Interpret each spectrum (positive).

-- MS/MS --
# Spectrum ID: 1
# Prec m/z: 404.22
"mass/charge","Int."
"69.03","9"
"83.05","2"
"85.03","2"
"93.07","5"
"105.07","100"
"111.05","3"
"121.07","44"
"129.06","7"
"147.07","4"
Best ion formula, uncertain: C19H34NO8+. This spectrum alone may not be enough to confirm it. Retention time: 0.6 min.

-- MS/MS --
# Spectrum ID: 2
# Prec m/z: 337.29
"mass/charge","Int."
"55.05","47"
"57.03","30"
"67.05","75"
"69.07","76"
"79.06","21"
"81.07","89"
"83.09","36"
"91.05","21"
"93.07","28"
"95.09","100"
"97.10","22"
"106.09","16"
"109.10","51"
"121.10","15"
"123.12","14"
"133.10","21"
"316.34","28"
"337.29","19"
Best ion formula, uncertain: C20H37N2O2+. Retention time: 0.6 min.

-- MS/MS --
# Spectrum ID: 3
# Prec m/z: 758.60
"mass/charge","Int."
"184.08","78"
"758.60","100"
Best ion formula, uncertain: C43H85NO7P+. A better scan would help confirm this. Retention time: 0.8 min.

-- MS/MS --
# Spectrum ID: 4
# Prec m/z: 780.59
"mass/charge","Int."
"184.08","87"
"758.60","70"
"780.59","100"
Best ion formula, uncertain: C43H84NNaO7P+. This ion alone may not settle the call. Retention time: 0.8 min.

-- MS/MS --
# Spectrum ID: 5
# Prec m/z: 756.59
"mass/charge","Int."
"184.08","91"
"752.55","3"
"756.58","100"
Ion formula C43H83NO7P+; adduct and structure open. A better scan would help confirm this. Retention time: 0.8 min.

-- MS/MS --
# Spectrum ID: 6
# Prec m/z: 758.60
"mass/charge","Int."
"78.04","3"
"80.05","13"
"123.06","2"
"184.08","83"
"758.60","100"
Best ion formula, uncertain: C43H85NO7P+. A better scan would help confirm this. Retention time: 0.9 min.

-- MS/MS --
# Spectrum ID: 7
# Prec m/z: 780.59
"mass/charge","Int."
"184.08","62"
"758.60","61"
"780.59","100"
Best ion formula, uncertain: C43H84NNaO7P+. This ion alone may not settle the call. Retention time: 0.9 min.

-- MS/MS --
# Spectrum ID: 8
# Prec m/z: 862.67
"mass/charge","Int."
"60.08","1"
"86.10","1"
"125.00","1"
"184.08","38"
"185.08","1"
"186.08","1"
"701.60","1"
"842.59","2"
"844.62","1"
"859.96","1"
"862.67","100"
Best ion formula, uncertain: C51H93NO7P+. A better scan would help confirm this. Retention time: 0.9 min.

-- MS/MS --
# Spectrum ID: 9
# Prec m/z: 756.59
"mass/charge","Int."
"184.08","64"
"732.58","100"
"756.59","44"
Ion formula C43H83NO7P+; adduct and structure open. A better scan would help confirm this. Retention time: 0.9 min.

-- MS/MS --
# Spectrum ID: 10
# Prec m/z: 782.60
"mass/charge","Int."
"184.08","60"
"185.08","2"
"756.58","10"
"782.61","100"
Best ion formula, uncertain: C45H85NO7P+. A better scan would help confirm this. Retention time: 0.9 min.

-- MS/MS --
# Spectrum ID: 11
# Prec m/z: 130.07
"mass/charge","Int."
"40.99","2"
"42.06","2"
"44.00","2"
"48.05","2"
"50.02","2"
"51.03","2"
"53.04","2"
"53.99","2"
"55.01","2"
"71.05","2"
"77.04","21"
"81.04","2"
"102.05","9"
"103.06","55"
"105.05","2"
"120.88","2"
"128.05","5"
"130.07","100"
Best ion formula, uncertain: C6H12NS+. Retention time: 0.9 min.

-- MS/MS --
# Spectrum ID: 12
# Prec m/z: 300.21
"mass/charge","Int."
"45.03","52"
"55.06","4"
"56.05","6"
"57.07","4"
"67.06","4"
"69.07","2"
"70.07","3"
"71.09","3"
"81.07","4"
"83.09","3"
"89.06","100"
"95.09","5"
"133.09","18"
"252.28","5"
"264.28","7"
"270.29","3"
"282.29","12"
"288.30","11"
Best ion formula, uncertain: C16H30NO4+. This spectrum alone may not be enough to confirm it. Retention time: 1.1 min.

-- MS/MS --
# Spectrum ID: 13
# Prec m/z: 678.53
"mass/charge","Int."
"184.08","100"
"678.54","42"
Ion formula C37H77NO7P+; adduct and structure open. A better scan would help confirm this. Retention time: 1.1 min.

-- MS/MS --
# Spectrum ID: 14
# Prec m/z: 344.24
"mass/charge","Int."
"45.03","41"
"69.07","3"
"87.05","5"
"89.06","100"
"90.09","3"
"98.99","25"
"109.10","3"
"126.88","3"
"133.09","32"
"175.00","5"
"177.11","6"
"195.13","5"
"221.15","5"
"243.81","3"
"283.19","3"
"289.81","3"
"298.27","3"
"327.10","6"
Best ion formula, uncertain: C18H34NO5+. This spectrum alone may not be enough to confirm it. Retention time: 1.1 min.

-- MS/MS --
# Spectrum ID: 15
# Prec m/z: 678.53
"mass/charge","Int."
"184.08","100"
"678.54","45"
Ion formula C37H77NO7P+; adduct and structure open. A better scan would help confirm this. Retention time: 1.1 min.

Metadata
Organism or sample type: Homo sapiens
Acquired on: ABI Sciex 6600 TripleTOF
Material: breast cancer cells
Genotype: YEATS4 knockdown
Strain: MCF-7
This injection: chromatography: Reversed phase; ACQUITY UPLC BEH Amide (100 x 2.1mm,1.7um); sample source: MCF-7 cell
Data set: Untargeted metabolomic profile in control and YEATS4 knockdown MCF-7 cells
Repository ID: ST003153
